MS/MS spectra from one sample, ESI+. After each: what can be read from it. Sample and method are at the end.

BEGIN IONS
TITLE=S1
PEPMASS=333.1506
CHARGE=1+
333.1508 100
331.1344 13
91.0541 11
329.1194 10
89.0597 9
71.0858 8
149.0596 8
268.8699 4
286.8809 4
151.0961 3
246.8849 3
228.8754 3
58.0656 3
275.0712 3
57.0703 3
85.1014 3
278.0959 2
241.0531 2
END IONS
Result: Small ions: 91.0541 C7H7+, 89.0597 C4H9O2+, 85.1014 C6H13+, 71.0858 C5H11+, 58.0656 C3H8N+, 57.0703 C4H9+. No formula scored well. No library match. Eluted at 444 s.

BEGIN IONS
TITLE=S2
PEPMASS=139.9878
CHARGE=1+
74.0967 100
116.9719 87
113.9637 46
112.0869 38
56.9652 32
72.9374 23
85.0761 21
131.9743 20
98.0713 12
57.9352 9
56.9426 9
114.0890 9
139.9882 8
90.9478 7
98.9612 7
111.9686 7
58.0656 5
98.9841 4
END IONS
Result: Likely inorganic or metal-containing ion. This scan alone may not settle the call. Eluted at 444 s.

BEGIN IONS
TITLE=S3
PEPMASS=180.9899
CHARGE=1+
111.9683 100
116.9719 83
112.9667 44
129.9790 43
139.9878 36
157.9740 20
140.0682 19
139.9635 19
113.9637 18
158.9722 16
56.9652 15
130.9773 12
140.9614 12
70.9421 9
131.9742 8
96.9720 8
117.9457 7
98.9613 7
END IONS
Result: Likely inorganic or metal-containing ion. Eluted at 446 s.

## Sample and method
Species: Mus musculus
Mass spectrometer: Q Exactive
Preparation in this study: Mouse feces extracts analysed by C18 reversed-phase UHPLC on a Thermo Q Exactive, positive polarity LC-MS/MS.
Material: feces
Medium: high-fat diet
Genotype: wild type
Dataset: SEED - Fpr1
Tags: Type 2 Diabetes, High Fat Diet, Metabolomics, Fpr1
